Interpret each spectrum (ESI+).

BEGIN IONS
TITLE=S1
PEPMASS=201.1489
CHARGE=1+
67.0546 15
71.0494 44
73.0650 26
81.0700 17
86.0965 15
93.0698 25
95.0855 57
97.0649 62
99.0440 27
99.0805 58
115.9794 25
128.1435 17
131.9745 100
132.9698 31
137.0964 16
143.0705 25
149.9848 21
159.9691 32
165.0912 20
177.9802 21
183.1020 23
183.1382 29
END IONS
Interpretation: Losses from the precursor: H2O to 183.1382. Fragments with one fitting formula: 143.0705 C7H11O3+, 128.1435 C8H18N+, 99.0805 C6H11O+, 99.0440 C5H7O2+, 97.0649 C6H9O+, 95.0855 C7H11+, 81.0700 C6H9+, 73.0650 C4H9O+, 71.0494 C4H7O+, 67.0546 C5H7+. Retention 137 s.

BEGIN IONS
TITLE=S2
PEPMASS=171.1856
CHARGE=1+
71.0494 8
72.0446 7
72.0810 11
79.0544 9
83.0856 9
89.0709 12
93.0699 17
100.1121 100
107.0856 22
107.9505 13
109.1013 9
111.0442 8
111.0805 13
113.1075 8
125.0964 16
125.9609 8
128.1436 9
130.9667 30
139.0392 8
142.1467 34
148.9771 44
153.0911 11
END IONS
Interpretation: Ion C10H23N2+, likely [M+H]+ of C10H22N2; structure open. Estimated probability 0.84. Retention 138 s.
Peak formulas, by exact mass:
m/z 128.1436 C8H18N+ loss of C2H5N
m/z 113.1075 C6H13N2+ loss of C4H10
m/z 100.1121 C6H14N+ loss of C4H9N
m/z 93.0699 C7H9+ loss of C3H14N2
m/z 83.0856 C6H11+ loss of C4H12N2
m/z 79.0544 C6H7+ loss of C4H16N2
m/z 72.0810 C4H10N+ loss of C6H13N

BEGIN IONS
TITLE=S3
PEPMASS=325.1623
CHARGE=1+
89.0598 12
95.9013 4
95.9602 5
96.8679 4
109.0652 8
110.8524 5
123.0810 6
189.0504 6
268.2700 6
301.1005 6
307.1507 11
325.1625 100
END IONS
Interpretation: Ion formula probably C15H26NaO6+. Estimated probability 0.78. Retention 138 s.
Peak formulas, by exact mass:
m/z 325.1625 C15H26NaO6+ precursor
m/z 307.1507 C15H24NaO5+ loss of H2O
m/z 123.0810 C8H11O+
m/z 109.0652 C7H9O+
m/z 89.0598 C4H9O2+

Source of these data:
Organism or sample type: Homo sapiens
MS platform: Q Exactive
Preparation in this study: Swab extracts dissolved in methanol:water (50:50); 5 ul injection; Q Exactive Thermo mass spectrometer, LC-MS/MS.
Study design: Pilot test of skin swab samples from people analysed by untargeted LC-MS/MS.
Sample: extract: methanol:water (50:50); method: Q Exactive, LC-MS/MS; material: skin swab
Title: CMI Loreal pilot swab samples test
